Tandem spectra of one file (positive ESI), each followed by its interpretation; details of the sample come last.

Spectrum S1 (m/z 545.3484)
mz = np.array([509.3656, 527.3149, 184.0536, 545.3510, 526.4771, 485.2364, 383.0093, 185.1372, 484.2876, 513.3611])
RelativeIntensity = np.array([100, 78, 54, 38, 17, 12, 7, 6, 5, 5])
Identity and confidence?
Best ion formula, uncertain: C31H50N2O4P+. This ion alone may not settle the call. tR 371 s.

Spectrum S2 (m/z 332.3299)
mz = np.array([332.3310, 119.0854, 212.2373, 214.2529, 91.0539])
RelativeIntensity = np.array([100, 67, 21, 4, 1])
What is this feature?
[M]+ of C23H42N; probably dodecyl-[(4-ethylphenyl)methyl]-dimethylazanium, CCCCCCCCCCCC[N+](C)(C)Cc1ccc(CC)cc1 or a near isomer. (p = 0.72). tR 420 s.
Structure candidates for C23H42N [M]+, most likely first: dodecyl-[(4-ethylphenyl)methyl]-dimethylazanium, CCCCCCCCCCCC[N+](C)(C)Cc1ccc(CC)cc1, p=72% | not listed, p=28%
Fragment ions: 332.3310 precursor | 214.2529 C14H32N+ | 212.2373 C14H30N+ | 119.0854 C9H11+

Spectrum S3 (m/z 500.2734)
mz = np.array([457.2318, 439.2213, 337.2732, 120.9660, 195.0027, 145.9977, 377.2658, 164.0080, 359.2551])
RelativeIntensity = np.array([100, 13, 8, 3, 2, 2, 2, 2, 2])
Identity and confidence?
A weak lead: LPE 18:2, C23H44NO7P, [M+Na]+. (p = 0.53). tR 421 s.
Fragment ions: 457.2318 C21H39NaO7P+ | 439.2213 C21H37NaO6P+ | 337.2732 C21H37O3+

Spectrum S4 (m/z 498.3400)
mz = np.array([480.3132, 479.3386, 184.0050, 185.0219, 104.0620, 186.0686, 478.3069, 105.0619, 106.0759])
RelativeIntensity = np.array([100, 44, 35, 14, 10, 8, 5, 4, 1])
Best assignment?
Best ion formula, uncertain: C27H48NO7+. A better scan would help confirm this. Some main peaks are unassigned, so the spectrum may be mixed. tR 455 s.

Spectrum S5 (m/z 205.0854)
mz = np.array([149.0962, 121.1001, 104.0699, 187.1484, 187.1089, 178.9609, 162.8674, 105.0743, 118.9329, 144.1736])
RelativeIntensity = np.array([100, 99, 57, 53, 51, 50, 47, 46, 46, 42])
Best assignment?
Best ion formula, uncertain: C12H13O3+. A better scan would help confirm this. tR 381 s.

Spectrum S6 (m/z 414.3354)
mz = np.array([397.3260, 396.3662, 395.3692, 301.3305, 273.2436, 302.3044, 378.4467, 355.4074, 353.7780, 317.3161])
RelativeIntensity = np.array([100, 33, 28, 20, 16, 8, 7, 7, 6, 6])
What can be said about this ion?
Best ion formula, uncertain: C27H44NO2+. tR 422 s.

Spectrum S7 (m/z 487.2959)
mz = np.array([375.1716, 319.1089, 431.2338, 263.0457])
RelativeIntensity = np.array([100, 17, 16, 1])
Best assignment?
Tentatively CC(C)(C)c1cc2c(c(C(C)(C)C)c1)OP(=O)(O)Oc1c(cc(C(C)(C)C)cc1C(C)(C)C)C2 (C29H43O4P, [M+H]+). (p = 0.54). tR 347 s.
Structure candidates for C29H43O4P [M+H]+, most likely first: CC(C)(C)c1cc2c(c(C(C)(C)C)c1)OP(=O)(O)Oc1c(cc(C(C)(C)C)cc1C(C)(C)C)C2, p=54% | CC(C)(C)c1ccc2c(C(C)(C)C)c1Cc1c(C(C)(C)C)ccc(c1C(C)(C)C)OP(=O)(O)O2, p=4% | COP1(=O)Oc2c(cc(C(C)(C)C)cc2C(C)(C)C)-c2cc(C(C)(C)C)cc(C(C)(C)C)c2O1, p=4% | CC(C)(C)c1cc2c(c(C(C)(C)C)c1)Cc1c(cc(C(C)(C)C)cc1C(C)(C)C)OP(=O)(O)O2, p=4% | not listed, p=34%
Fragment ions: 431.2338 C25H36O4P+ | 375.1716 C21H28O4P+ | 319.1089 C17H20O4P+

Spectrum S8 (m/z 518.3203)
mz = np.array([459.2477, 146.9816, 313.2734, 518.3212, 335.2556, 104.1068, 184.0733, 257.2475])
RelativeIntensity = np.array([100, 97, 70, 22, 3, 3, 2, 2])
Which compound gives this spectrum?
A weak lead: LPC 16:0, C24H50NO7P, [M+Na]+. (p = 0.64). tR 428 s.
Fragment ions: 518.3212 precursor | 459.2477 C21H41NaO7P+ | 313.2734 C19H37O3+ | 146.9816 C2H5NaO4P+

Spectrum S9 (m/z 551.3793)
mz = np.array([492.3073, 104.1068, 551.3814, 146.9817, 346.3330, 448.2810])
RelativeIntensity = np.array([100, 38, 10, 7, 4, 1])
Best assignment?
Precursor loses C3H9N to 492.3073. By mass alone: 104.1068 C5H14NO+. No confident formula. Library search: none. tR 457 s.

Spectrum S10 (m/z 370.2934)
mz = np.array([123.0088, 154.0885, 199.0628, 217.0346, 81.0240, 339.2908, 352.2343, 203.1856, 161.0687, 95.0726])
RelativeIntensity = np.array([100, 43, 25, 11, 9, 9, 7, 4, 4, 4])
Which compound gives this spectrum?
Best ion formula, uncertain: C21H40NO4+. A better scan would help confirm this. tR 453 s.

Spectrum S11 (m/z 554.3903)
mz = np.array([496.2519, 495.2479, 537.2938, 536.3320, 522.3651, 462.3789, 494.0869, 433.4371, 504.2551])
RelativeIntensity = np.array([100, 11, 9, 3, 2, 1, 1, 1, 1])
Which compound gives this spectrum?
Best ion formula, uncertain: C26H57N3O7P+. A better scan would help confirm this. Some main peaks are unassigned, so the spectrum may be mixed. tR 455 s.

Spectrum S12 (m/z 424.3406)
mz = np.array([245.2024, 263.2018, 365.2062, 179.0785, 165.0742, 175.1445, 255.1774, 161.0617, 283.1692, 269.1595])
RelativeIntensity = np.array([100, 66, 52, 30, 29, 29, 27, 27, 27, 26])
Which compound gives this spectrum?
Best ion formula, uncertain: C25H46NO4+. A better scan would help confirm this. tR 391 s.

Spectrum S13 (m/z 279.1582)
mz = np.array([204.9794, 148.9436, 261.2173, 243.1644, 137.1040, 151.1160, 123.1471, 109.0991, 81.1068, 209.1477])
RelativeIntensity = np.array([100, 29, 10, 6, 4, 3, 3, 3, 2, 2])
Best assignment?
Composition C16H23O4+; not identified further. A better scan would help confirm this. Some main peaks are unassigned, so the spectrum may be mixed. tR 365 s.

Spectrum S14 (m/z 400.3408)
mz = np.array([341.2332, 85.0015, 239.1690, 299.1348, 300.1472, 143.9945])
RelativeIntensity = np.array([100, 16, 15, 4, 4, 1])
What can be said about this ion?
Composition C23H46NO4+; not identified further. A better scan would help confirm this. Some main peaks are unassigned, so the spectrum may be mixed. tR 429 s.

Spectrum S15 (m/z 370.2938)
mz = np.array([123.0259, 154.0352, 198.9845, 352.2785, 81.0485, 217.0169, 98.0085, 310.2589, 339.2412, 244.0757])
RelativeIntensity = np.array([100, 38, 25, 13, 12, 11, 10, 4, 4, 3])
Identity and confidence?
Best ion formula, uncertain: C21H40NO4+. Some main peaks are unassigned, so the spectrum may be mixed. tR 405 s.

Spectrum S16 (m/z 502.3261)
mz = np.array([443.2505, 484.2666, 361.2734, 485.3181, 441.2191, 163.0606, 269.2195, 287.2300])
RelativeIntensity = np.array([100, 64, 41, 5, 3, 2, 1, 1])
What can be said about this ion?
Best ion formula, uncertain: C26H49NO6P+. A better scan would help confirm this. tR 408 s.

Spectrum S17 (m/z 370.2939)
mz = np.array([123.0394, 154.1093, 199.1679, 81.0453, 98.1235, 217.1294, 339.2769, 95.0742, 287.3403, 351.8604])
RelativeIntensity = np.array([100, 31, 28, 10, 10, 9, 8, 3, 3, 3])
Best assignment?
Best ion formula, uncertain: C21H40NO4+. Some main peaks are unassigned, so the spectrum may be mixed. tR 361 s.

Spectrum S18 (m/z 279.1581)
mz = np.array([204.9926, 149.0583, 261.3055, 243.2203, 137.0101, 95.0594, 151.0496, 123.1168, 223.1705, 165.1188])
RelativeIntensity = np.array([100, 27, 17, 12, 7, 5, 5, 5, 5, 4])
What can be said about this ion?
Composition C16H23O4+; not identified further. A better scan would help confirm this. Some main peaks are unassigned, so the spectrum may be mixed. tR 425 s.

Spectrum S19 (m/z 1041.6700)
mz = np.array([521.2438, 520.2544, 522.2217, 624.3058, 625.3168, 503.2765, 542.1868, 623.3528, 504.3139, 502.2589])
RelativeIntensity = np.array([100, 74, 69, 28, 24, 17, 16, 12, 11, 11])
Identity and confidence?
Best ion formula, uncertain: C52H101N2O14P2+. The selected precursor is its M+2 isotope peak. tR 411 s.

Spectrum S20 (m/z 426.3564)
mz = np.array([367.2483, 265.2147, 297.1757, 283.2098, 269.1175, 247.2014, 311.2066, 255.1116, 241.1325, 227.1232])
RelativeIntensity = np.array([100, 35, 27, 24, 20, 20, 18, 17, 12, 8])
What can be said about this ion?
Best ion formula, uncertain: C25H48NO4+. A better scan would help confirm this. Some main peaks are unassigned, so the spectrum may be mixed. tR 444 s.

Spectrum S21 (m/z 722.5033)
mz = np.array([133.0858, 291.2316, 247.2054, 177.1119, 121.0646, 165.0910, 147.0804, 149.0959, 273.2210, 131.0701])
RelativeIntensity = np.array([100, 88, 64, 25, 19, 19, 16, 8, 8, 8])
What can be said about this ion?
Tentatively CCCCCCCCCc1ccc(OCCOCCOCCOCCOCCOCCOCCOCCOCCOCCOCCO)cc1 or a related isomer (C37H68O12, [M+NH4]+). (p = 0.53). tR 377 s.
Structure candidates for C37H68O12 [M+NH4]+, most likely first: CCCCCCCCCc1ccc(OCCOCCOCCOCCOCCOCCOCCOCCOCCOCCOCCO)cc1, p=39% | CCCCCCC(C)(C)c1ccc(OCCOCCOCCOCCOCCOCCOCCOCCOCCOCCOCCO)cc1, p=5% | CCC(C)CCC(CC)c1ccc(OCCOCCOCCOCCOCCOCCOCCOCCOCCOCCOCCO)cc1, p=5% | CCCCCC(C)(CC)c1ccc(OCCOCCOCCOCCOCCOCCOCCOCCOCCOCCOCCO)cc1, p=4% | not listed, p=47%
Fragment ions: 291.2316 C19H31O2+ | 273.2210 C19H29O+ | 247.2054 C17H27O+ | 177.1119 C8H17O4+ | 165.0910 C10H13O2+ | 149.0959 C10H13O+ | 147.0804 C10H11O+ | 133.0858 C6H13O3+ | 131.0701 C6H11O3+ | 121.0646 C8H9O+

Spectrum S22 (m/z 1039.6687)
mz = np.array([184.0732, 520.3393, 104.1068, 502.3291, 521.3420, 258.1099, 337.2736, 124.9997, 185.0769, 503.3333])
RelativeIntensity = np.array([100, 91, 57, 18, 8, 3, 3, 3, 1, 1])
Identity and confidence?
Best ion formula, uncertain: C52H101N2O14P2+. Class: Glycerophospholipids. (p = 0.84). tR 407 s.
Fragment ions: 184.0732 C5H15NO4P+ | 104.1068 C5H14NO+

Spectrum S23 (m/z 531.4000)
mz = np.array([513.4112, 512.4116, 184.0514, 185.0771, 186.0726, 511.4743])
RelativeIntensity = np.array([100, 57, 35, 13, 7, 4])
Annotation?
Best ion formula, uncertain: C33H55O5+. A better scan would help confirm this. Some main peaks are unassigned, so the spectrum may be mixed. tR 459 s.

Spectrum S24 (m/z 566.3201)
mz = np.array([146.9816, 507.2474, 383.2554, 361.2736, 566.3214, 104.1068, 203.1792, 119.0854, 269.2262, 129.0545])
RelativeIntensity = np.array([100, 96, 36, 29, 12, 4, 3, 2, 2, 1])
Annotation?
Likely the lipid LPC 20:4 (C28H50NO7P, [M+Na]+). (p = 0.89). tR 387 s.
Fragment ions: 566.3214 precursor | 507.2474 C25H41NaO7P+ | 361.2736 C23H37O3+ | 146.9816 C2H5NaO4P+

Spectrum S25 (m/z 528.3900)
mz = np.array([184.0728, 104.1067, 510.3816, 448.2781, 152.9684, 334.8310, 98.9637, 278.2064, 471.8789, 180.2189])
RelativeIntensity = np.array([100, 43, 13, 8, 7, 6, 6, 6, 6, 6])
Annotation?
Precursor loses H2O to 510.3816. By mass alone: 104.1067 C5H14NO+. No confident formula. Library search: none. tR 458 s.

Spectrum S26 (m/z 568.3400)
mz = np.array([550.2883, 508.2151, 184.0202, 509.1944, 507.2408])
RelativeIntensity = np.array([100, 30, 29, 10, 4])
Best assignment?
Composition C30H51NO7P+; not identified further. A better scan would help confirm this. Some main peaks are unassigned, so the spectrum may be mixed. tR 388 s.

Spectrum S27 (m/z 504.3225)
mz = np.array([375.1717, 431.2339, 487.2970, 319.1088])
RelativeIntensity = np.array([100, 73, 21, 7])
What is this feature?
Best ion formula, uncertain: C29H47NO4P+. (p = 0.59). tR 347 s.
Structure candidates for C29H43O4P [M+NH4]+, most likely first: CC(C)(C)c1cc2c(c(C(C)(C)C)c1)OP(=O)(O)Oc1c(cc(C(C)(C)C)cc1C(C)(C)C)C2, p=47% | not listed, p=53%
Fragment ions: 487.2970 C29H44O4P+ | 431.2339 C25H36O4P+ | 375.1717 C21H28O4P+ | 319.1088 C17H20O4P+

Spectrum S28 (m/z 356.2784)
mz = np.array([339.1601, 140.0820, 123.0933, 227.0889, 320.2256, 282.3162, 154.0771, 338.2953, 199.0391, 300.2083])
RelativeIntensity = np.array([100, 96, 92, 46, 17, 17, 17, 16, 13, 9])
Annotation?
Best ion formula, uncertain: C20H38NO4+. A better scan would help confirm this. Some main peaks are unassigned, so the spectrum may be mixed. tR 381 s.

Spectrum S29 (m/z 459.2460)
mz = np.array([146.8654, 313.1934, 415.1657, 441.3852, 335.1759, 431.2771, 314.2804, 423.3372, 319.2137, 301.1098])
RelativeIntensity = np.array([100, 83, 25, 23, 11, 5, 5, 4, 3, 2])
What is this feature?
Best ion formula, uncertain: C21H41NaO7P+. A better scan would help confirm this. tR 451 s.

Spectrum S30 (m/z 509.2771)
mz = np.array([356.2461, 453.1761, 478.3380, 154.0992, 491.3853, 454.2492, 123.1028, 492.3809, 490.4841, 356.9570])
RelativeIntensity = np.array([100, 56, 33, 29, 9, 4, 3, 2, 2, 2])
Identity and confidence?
Composition C29H43NaO4P+; not identified further. This ion alone may not settle the call. tR 362 s.

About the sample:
Source: Homo sapiens
Acquired on: LTQ Velos ETD
Study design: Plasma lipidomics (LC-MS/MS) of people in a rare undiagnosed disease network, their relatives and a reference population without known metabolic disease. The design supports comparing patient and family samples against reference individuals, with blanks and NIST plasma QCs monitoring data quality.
Sample: clinical group: undiagnosed disease network participant (proband or relative); method: LC-MS/MS lipidomics positive mode; material: blood plasma
Project: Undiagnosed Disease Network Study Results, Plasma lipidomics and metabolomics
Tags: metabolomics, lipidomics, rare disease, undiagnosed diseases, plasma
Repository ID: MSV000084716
